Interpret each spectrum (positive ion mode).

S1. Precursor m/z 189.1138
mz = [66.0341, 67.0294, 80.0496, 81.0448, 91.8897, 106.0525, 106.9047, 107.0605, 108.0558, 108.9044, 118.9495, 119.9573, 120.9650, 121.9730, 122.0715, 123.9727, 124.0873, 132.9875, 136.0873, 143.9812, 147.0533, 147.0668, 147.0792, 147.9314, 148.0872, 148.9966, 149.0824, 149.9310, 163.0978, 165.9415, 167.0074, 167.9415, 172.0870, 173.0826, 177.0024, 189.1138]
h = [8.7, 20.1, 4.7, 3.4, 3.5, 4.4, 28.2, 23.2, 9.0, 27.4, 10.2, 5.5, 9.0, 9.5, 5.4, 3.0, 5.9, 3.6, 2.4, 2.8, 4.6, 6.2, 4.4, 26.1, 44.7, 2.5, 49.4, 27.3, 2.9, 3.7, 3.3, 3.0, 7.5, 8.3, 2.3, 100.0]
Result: Fragment formulas: 149.0824 C7H9N4+, 148.0872 C8H10N3+, 107.0605 C6H7N2+. Tentative composition C10H13N4+. Observed at 8.2 min.

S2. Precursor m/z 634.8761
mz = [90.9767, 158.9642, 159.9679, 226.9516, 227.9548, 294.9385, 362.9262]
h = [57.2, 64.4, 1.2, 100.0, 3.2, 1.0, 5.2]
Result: Likely inorganic or metal-containing ion. Observed at 8.2 min.

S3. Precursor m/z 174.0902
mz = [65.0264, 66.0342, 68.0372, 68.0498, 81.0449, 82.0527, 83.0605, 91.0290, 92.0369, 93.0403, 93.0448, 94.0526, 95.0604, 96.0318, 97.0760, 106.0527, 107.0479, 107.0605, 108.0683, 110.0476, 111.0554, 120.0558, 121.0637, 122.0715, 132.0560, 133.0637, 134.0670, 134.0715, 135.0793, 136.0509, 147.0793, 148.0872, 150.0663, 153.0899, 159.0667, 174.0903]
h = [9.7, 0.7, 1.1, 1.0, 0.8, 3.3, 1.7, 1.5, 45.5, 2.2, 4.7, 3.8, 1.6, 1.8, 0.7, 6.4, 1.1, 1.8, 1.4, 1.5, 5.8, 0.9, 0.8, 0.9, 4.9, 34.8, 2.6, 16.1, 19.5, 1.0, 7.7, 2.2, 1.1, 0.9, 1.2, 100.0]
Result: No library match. No formula scored well. Neutral losses: HCN to 147.0793. Low-mass fragments fit 134.0715 C7H8N3+, 132.0560 C7H6N3+. Observed at 8.2 min.

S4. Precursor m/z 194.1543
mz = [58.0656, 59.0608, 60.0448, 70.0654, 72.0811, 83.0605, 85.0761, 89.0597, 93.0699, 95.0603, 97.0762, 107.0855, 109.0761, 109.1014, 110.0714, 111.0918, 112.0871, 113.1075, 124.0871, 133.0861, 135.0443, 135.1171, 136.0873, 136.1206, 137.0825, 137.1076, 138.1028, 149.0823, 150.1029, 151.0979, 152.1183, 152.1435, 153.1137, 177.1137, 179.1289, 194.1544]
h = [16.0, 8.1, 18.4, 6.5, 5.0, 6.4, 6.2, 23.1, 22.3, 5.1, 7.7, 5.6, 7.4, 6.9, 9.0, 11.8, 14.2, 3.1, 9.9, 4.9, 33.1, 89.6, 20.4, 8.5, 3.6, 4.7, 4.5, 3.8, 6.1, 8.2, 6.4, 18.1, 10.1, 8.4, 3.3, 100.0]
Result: Tentative composition C12H20NO+. Another ion of the same compound would help confirm this. Observed at 8.2 min.

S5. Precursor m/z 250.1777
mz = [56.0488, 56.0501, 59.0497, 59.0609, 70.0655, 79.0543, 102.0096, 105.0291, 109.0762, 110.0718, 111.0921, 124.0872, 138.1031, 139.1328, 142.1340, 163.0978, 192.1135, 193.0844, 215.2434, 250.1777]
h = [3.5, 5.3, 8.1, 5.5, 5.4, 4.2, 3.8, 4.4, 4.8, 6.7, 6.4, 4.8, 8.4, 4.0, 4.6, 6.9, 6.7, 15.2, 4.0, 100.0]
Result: Tentative composition C11H20N7+. A better scan would help confirm this. Observed at 8.2 min.

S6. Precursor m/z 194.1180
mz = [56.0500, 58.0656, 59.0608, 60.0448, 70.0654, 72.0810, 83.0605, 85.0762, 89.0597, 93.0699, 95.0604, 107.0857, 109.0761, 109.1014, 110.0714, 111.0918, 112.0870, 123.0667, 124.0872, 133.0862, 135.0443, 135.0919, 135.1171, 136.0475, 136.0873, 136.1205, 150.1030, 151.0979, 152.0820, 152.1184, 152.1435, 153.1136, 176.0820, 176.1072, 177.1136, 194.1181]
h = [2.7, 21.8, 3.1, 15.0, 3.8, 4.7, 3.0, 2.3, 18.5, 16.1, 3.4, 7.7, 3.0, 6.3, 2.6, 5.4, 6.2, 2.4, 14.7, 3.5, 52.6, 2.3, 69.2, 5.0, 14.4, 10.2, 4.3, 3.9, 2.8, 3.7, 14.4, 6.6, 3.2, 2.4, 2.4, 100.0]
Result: Tentative composition C11H16NO2+. A better scan would help confirm this. Observed at 8.2 min.
Structure candidates, most likely first: (3-carboxyphenyl)methyl-trimethylazanium, C[N+](C)(C)Cc1cccc(C(=O)O)c1 as [M]+ 0.21 | (4-carboxyphenyl)methyl-trimethylazanium, C[N+](C)(C)Cc1ccc(C(=O)O)cc1 as [M]+ 0.11 | 1,3-Benzodioxolylbutanamine, CCC(N)Cc1ccc2c(c1)OCO2 as [M+H]+ 0.05 | something else 0.63

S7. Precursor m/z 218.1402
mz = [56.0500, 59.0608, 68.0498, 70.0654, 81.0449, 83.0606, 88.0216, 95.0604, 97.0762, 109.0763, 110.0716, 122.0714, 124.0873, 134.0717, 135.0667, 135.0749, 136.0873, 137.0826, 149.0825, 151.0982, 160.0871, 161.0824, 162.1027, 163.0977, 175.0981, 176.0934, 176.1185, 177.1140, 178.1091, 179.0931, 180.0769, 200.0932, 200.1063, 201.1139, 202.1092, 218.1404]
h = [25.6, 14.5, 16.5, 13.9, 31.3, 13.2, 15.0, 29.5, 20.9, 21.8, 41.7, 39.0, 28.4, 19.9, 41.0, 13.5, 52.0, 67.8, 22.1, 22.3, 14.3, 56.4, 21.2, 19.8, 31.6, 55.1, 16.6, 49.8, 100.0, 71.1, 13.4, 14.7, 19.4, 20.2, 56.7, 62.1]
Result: Tentative composition C11H16N5+. The call may need more than this one scan. Observed at 8.1 min.

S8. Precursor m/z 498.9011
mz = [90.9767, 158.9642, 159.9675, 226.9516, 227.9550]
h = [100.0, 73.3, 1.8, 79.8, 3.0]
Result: Reads as salt cluster ion (C7H3O10F6Na6+). Observed at 8.2 min.

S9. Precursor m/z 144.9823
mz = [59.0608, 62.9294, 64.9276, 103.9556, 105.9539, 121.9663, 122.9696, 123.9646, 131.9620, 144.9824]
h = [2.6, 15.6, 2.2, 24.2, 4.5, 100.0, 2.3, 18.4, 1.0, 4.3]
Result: Likely inorganic or metal-containing ion. Observed at 8.2 min.

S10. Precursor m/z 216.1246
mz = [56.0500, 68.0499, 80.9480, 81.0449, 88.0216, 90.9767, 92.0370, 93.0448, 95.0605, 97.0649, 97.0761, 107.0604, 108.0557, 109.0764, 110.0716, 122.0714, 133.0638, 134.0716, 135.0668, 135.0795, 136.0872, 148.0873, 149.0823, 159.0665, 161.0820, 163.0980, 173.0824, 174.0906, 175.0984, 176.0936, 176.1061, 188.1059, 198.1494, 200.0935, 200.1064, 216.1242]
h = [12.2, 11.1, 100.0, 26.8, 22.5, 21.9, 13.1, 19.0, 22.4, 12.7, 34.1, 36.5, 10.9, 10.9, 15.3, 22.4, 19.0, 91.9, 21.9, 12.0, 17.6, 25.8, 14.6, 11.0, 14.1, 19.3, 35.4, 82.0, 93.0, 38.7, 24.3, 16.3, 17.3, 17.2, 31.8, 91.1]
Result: Tentative composition C11H14N5+. Another ion of the same compound would help confirm this. Observed at 8.2 min.

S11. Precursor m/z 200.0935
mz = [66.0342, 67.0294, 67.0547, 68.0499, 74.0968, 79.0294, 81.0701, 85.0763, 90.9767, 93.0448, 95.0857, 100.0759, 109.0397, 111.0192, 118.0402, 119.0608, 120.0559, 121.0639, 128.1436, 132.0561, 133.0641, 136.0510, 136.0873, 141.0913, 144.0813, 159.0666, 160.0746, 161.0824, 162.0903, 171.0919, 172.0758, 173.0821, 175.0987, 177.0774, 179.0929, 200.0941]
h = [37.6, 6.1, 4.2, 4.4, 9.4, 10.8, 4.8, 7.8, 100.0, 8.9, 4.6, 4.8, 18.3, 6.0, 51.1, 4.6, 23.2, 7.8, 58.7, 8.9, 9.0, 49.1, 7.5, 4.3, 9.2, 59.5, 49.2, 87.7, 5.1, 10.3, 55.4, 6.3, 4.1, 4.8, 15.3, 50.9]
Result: Tentative composition C10H10N5+. The call may need more than this one scan. Observed at 8.2 min.

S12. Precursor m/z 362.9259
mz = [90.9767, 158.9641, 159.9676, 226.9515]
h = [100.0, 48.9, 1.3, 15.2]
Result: Reads as salt cluster ion (C5H5O10Na6+). Observed at 8.2 min.

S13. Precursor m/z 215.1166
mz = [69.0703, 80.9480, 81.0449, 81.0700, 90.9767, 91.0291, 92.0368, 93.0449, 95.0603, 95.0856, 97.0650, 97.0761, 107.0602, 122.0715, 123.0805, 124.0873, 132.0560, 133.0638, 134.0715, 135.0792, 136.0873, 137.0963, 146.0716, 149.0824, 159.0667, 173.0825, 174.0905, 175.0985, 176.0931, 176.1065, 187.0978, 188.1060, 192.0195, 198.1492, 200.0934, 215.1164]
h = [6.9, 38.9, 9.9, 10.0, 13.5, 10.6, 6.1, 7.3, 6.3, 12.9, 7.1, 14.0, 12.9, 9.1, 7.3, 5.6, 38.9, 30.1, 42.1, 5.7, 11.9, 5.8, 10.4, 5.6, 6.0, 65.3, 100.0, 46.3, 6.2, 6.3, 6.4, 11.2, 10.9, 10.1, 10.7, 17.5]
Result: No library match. No formula scored well. Neutral losses: HCN to 188.1060. Low-mass fragments fit 173.0825 C9H9N4+, 146.0716 C8H8N3+, 107.0602 C6H7N2+, 97.0761 C5H9N2+, 95.0856 C7H11+, 91.0291 C5H3N2+, 81.0700 C6H9+, 81.0449 C4H5N2+. Observed at 8.2 min.

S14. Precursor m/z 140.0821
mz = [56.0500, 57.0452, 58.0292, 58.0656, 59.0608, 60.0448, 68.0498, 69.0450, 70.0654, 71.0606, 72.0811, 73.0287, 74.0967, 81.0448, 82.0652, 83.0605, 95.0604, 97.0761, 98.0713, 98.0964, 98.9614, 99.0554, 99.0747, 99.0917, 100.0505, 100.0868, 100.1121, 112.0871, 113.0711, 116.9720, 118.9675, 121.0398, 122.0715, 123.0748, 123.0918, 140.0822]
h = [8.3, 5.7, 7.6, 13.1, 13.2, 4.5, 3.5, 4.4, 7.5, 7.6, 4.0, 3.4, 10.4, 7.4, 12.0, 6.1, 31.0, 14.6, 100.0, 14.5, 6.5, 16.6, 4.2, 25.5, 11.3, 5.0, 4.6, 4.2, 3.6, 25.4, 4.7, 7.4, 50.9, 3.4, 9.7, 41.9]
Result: Ion C6H10N3O+, likely [M+H]+ of C6H9N3O; structure open. Observed at 8.2 min.

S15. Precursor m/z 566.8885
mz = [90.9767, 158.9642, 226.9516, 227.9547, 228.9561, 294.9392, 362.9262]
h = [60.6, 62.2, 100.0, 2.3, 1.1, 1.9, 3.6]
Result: Likely inorganic or metal-containing ion. Observed at 8.2 min.

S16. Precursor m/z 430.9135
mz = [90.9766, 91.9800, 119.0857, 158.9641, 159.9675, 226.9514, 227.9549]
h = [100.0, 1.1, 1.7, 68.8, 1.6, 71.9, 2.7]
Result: Reads as salt cluster ion (C6H6O12Na7+). Observed at 8.2 min.
